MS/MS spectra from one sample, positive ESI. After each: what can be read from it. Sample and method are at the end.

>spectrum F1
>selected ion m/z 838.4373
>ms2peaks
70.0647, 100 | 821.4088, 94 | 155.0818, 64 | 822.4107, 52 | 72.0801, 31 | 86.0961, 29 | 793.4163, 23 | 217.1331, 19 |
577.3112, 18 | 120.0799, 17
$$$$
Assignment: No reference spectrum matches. No formula scored well. Mass differences fit NH3 to 821.4088, CH3NO to 793.4163. Low-mass fragments fit 155.0818 C7H11N2O2+, 86.0961 C5H12N+, 72.0801 C4H10N+, 70.0647 C4H8N+. Retention 676 s.

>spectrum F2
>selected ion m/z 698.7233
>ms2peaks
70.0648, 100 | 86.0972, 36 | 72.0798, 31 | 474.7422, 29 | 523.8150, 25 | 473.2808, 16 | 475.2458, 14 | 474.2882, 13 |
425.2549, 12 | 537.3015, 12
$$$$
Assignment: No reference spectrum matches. No formula scored well. Low-mass fragments fit 86.0972 C5H12N+, 70.0648 C4H8N+. Retention 677 s.

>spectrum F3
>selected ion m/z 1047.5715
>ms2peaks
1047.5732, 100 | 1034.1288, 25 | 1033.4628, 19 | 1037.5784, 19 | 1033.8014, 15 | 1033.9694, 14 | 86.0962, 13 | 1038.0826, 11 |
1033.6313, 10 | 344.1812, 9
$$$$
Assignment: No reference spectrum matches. No formula scored well. Low-mass fragments fit 86.0962 C5H12N+. Retention 677 s.

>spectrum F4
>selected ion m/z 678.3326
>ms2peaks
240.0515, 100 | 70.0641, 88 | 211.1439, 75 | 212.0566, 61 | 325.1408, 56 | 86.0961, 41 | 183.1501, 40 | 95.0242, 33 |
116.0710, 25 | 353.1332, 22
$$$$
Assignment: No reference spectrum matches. No formula scored well. Low-mass fragments fit 116.0710 C5H10NO2+, 95.0242 C4H3N2O+, 86.0961 C5H12N+. Retention 678 s.

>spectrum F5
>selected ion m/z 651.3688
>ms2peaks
70.0644, 100 C4H8N+ | 244.1293, 87 C10H18N3O4+ | 245.1324, 19 | 147.0764, 19 C5H11N2O3+ | 130.0512, 15 | 309.1794, 13 | 116.0718, 7 | 85.0493, 6 |
598.2820, 6 | 55.0533, 6 C4H7+
$$$$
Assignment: Ion formula probably C31H51N6O9+. This scan alone may not settle the call. Confidence 0.69. Retention 679 s.

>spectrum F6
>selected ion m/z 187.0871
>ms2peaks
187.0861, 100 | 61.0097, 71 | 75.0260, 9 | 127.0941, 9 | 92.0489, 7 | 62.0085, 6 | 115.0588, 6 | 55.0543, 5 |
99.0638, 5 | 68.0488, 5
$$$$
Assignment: Ion formula probably C11H11N2O+. This scan alone may not settle the call. Retention 679 s.

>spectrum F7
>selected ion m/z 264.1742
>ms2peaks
233.1324, 100 C18H17+ (CH5N lost) | 91.0542, 77 C7H7+ benzyl/tropylium | 105.0700, 73 C8H9+ (C11H13N lost) | 117.0700, 65 C9H9+ (C10H13N lost) | 191.0854, 45 C15H11+ (C4H11N lost) | 264.1747, 31 C19H22N+ precursor | 155.0858, 24 C12H11+ (C7H11N lost) | 178.0778, 17 C14H10+• |
234.1361, 16 | 218.1091, 16 C17H14+•
$$$$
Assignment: [M+H]+ of C19H21N, probably Nortriptyline, CNCCC=C1c2ccccc2CCc2ccccc21. Confidence 0.73. Retention 680 s.
Chance of each structure for C19H21N [M+H]+: 0.73 Nortriptyline, CNCCC=C1c2ccccc2CCc2ccccc21; 0.27 something else

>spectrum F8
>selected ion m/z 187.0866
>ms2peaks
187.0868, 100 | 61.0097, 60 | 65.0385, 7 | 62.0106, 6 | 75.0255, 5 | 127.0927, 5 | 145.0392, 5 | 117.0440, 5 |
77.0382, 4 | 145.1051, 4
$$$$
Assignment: Ion formula probably C11H11N2O+. Retention 680 s.

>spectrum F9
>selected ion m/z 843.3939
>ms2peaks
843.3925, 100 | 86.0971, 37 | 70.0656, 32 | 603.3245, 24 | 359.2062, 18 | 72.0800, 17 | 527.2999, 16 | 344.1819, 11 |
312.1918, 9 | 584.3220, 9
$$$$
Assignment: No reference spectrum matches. No formula scored well. Low-mass fragments fit 86.0971 C5H12N+, 72.0800 C4H10N+, 70.0656 C4H8N+. Retention 680 s.

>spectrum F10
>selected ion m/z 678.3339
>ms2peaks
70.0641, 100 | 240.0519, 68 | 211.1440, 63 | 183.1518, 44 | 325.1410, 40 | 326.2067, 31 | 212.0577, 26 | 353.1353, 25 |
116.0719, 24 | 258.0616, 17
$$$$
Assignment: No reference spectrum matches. No formula scored well. Retention 680 s.

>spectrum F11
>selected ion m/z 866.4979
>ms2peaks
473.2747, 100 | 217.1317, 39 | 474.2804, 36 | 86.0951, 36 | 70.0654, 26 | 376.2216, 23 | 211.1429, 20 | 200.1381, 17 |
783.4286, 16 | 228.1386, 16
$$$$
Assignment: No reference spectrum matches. No formula scored well. Low-mass fragments fit 70.0654 C4H8N+. Retention 680 s.

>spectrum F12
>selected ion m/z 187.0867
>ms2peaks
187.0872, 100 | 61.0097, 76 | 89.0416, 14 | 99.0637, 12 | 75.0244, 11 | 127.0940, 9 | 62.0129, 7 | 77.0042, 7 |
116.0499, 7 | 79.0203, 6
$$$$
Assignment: Ion formula probably C11H11N2O+. Retention 680 s.

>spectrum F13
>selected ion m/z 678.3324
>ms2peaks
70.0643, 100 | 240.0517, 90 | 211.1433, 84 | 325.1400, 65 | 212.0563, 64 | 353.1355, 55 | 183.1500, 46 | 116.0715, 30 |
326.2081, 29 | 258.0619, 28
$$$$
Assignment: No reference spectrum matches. No formula scored well. Low-mass fragments fit 116.0715 C5H10NO2+, 70.0643 C4H8N+. Retention 681 s.

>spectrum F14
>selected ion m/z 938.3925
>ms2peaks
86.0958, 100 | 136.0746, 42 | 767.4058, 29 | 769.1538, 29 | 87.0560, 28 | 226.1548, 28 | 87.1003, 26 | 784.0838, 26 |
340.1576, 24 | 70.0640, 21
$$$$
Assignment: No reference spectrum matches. No formula scored well. Low-mass fragments fit 87.0560 C3H7N2O+, 86.0958 C5H12N+. Retention 681 s.

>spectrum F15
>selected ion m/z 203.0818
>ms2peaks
185.0706, 100 C11H9N2O+ (H2O lost) | 203.0816, 53 C11H11N2O2+ precursor | 186.0736, 11 | 140.0490, 10 C10H6N+ (CH5NO2 lost) | 88.9881, 10 | 130.0644, 10 C9H8N+ (C2H3NO2 lost) | 56.0484, 9 | 130.0398, 8 |
78.0335, 7 C5H4N+ (C6H7NO2 lost) | 105.0404, 6
$$$$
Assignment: Tentatively Vasicinone, O=c1c2ccccc2nc2n1CCC2O (C11H10N2O2, [M+H]+). Confidence 0.58. Retention 681 s.
Chance of each structure for C11H10N2O2 [M+H]+: 0.58 Vasicinone, O=c1c2ccccc2nc2n1CCC2O; 0.42 something else

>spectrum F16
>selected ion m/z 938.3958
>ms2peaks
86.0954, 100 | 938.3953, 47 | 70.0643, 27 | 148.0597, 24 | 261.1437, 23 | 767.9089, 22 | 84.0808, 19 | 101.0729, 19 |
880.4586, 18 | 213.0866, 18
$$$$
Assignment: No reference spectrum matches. No formula scored well. Low-mass fragments fit 84.0808 C5H10N+, 70.0643 C4H8N+. Retention 682 s.

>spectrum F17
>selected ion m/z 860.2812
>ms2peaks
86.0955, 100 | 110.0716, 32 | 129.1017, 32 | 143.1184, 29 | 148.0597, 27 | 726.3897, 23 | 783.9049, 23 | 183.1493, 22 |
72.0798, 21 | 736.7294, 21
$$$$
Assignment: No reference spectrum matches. No formula scored well. Low-mass fragments fit 143.1184 C7H15N2O+. Retention 682 s.

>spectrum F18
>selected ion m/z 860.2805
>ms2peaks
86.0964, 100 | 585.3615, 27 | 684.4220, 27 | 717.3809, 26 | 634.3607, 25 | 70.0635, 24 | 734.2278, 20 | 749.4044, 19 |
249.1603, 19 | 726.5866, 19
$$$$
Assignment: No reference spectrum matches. No formula scored well. Low-mass fragments fit 86.0964 C5H12N+. Retention 683 s.

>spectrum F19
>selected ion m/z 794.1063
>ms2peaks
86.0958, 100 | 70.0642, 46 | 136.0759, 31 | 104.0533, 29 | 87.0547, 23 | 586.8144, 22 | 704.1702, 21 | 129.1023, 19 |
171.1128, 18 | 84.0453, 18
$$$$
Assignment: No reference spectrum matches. No formula scored well. Low-mass fragments fit 136.0759 C8H10NO+, 87.0547 C3H7N2O+, 86.0958 C5H12N+, 84.0453 C4H6NO+. Retention 683 s.

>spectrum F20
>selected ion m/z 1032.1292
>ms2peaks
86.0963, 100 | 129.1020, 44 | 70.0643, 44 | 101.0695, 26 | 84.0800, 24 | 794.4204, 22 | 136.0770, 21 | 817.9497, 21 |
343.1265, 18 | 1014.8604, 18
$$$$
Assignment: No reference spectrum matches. No formula scored well. Low-mass fragments fit 86.0963 C5H12N+, 84.0800 C5H10N+, 70.0643 C4H8N+. Retention 684 s.

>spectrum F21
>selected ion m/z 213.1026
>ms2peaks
167.0612, 100 C11H7N2+ (C2H6O lost) | 140.0500, 93 C10H6N+ (C3H7NO lost) | 213.1038, 73 C13H13N2O+ precursor | 185.0711, 25 C11H9N2O+ (C2H4 lost) | 198.0794, 22 C12H10N2O+• | 169.0736, 22 | 195.0553, 19 | 166.0507, 13 |
144.0809, 12 C10H10N+ (C3H3NO lost) | 117.0443, 11 C7H5N2+ (C6H8O lost)
$$$$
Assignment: Tentatively Harmine, COc1ccc2c(c1)[nH]c1c(C)nccc12 (C13H12N2O, [M+H]+). Confidence 0.57. Retention 684 s.
Chance of each structure for C13H12N2O [M+H]+: 0.57 Harmine, COc1ccc2c(c1)[nH]c1c(C)nccc12; 0.12 6-Methoxyharman, COc1ccc2[nH]c3c(C)nccc3c2c1; 0.07 4-Methoxy-1-methyl-9h-pyrido[3,4-b]indole, COc1cnc(C)c2[nH]c3ccccc3c12; 0.04 7-methoxy-4-methyl-9H-pyrido[3,4-b]indole, COc1ccc2c(c1)[nH]c1cncc(C)c12; 0.20 something else

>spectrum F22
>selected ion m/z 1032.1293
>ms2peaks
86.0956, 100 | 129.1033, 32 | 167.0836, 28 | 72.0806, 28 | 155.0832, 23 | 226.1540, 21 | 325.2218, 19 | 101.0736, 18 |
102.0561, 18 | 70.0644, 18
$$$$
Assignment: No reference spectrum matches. No formula scored well. Low-mass fragments fit 86.0956 C5H12N+, 72.0806 C4H10N+, 70.0644 C4H8N+. Retention 685 s.

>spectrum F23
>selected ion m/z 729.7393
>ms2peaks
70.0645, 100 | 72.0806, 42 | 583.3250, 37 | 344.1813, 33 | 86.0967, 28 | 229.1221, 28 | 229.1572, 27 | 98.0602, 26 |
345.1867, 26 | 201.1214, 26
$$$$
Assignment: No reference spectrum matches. No formula scored well. Low-mass fragments fit 98.0602 C5H8NO+, 86.0967 C5H12N+, 72.0806 C4H10N+, 70.0645 C4H8N+. Retention 685 s.

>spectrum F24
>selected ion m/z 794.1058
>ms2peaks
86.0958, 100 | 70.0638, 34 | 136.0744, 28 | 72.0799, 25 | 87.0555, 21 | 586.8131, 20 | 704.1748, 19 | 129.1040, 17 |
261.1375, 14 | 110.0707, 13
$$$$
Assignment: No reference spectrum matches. No formula scored well. Low-mass fragments fit 110.0707 C5H8N3+, 87.0555 C3H7N2O+, 86.0958 C5H12N+. Retention 686 s.

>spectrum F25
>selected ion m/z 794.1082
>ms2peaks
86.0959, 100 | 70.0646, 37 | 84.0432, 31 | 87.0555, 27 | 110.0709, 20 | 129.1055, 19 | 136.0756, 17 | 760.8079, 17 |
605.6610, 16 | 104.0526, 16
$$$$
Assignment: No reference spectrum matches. No formula scored well. Low-mass fragments fit 110.0709 C5H8N3+, 87.0555 C3H7N2O+, 86.0959 C5H12N+, 70.0646 C4H8N+. Retention 686 s.

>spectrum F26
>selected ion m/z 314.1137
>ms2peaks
167.0603, 100 C11H7N2+ (C5H9NO4 lost) | 140.0502, 27 C10H6N+ (C6H10N2O4 lost) | 213.0638, 21 | 296.1045, 20 C16H14N3O3+ (H2O lost) | 250.0980, 19 C15H12N3O+ (CH2O2 + H2O lost) | 268.1062, 18 | 195.0545, 13 C12H7N2O+ (C4H9NO3 lost) | 141.0530, 9 |
251.1003, 9 | 185.0702, 8 C11H9N2O+ (C5H7NO3 lost)
$$$$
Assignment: Tentatively CC(O)C(NC(=O)c1cc2c(cn1)[nH]c1ccccc12)C(=O)O (C16H15N3O4, [M+H]+). Confidence 0.50. Retention 687 s.
Chance of each structure for C16H15N3O4 [M+H]+: 0.50 CC(O)C(NC(=O)c1cc2c(cn1)[nH]c1ccccc12)C(=O)O; 0.50 something else

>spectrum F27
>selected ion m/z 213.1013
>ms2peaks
170.0842, 100 C11H10N2+• | 167.0606, 61 C11H7N2+ (C2H6O lost) | 140.0501, 35 C10H6N+ (C3H7NO lost) | 198.0786, 31 C12H10N2O+• | 169.0756, 14 C11H9N2+ (C2H4O lost) | 70.0645, 14 C4H8N+ (C9H5NO lost) | 74.0148, 13 | 87.0230, 11 |
86.0151, 10 | 87.0996, 9
$$$$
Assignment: Ion C13H13N2O+, likely [M+H]+ of C13H12N2O; structure open. Confidence 0.86. Retention 689 s.
Chance of each structure for C13H12N2O [M+H]+: 0.26 Harmine, COc1ccc2c(c1)[nH]c1c(C)nccc12; 0.17 6-Methoxyharman, COc1ccc2[nH]c3c(C)nccc3c2c1; 0.04 COc1ccc2nc3c(C)[nH]ccc-3c2c1 (in silico); 0.53 something else

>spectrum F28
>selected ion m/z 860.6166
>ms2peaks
86.0956, 100 C5H12N+ | 129.1029, 16 | 767.5703, 14 | 84.0450, 13 C4H6NO+ | 72.0800, 11 C4H10N+ | 102.0555, 11 C4H8NO2+ | 136.0751, 10 C8H10NO+ | 70.0640, 10 |
211.1455, 10 C9H24O3P+ | 87.0559, 9
$$$$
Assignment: Tentatively the lipid PC 42:6;O (C50H88NO9P, [M+H-H2O]+). Confidence 0.60. Retention 689 s.

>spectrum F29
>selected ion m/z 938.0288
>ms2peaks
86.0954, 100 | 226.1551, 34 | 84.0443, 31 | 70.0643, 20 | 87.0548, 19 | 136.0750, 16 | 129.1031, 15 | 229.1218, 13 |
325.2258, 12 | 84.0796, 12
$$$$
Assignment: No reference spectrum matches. No formula scored well. Low-mass fragments fit 129.1031 C6H13N2O+, 87.0548 C3H7N2O+, 84.0443 C4H6NO+, 70.0643 C4H8N+. Retention 690 s.

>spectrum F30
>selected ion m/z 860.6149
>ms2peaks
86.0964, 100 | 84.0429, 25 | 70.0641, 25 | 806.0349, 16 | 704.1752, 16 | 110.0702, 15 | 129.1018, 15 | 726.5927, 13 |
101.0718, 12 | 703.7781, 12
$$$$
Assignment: Tentatively the lipid PC 42:6;O (C50H88NO9P, [M+H-H2O]+). Retention 690 s.

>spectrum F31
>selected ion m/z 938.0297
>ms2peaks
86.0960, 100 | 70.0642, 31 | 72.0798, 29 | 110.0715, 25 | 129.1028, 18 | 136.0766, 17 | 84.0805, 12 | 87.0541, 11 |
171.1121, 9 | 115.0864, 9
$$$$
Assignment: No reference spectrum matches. No formula scored well. Low-mass fragments fit 136.0766 C8H10NO+, 129.1028 C6H13N2O+, 115.0864 C5H11N2O+, 86.0960 C5H12N+, 84.0805 C5H10N+. Retention 691 s.

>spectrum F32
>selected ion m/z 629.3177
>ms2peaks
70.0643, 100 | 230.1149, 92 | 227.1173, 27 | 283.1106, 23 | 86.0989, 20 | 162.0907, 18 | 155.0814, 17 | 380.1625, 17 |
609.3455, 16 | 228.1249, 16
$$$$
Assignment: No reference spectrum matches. No formula scored well. Low-mass fragments fit 70.0643 C4H8N+. Retention 691 s.

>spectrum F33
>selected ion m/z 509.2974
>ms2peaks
70.0643, 100 C4H8N+ | 281.1539, 20 | 71.0667, 19 | 116.0711, 17 C5H10NO2+ | 253.1542, 9 C13H21N2O3+ | 326.2124, 7 C21H28NO2+ (C4H13N3O5 lost) | 406.2103, 7 | 436.1392, 6 |
87.0982, 6 | 441.2504, 6 C24H33N4O4+ (CH8O3 lost)
$$$$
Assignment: Ion C25H41N4O7+, likely [M+H]+ of C25H40N4O7; structure open. This scan alone may not settle the call. Confidence 0.86. Retention 692 s.

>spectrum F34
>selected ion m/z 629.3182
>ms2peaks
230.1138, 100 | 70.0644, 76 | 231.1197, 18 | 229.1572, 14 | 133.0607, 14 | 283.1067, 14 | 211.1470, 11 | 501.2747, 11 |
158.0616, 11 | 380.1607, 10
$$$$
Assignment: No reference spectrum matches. No formula scored well. Low-mass fragments fit 70.0644 C4H8N+. Retention 692 s.

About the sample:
Organism or sample type: Pseudomonas aeruginosa
MS platform: timsTOF Pro
Material: bacterial cell pellet
Strain: isolate ZG316717
Time: grown to OD600 about 2
Medium: LB medium
Method: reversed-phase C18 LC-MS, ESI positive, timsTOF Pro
Extract: methanol
Project: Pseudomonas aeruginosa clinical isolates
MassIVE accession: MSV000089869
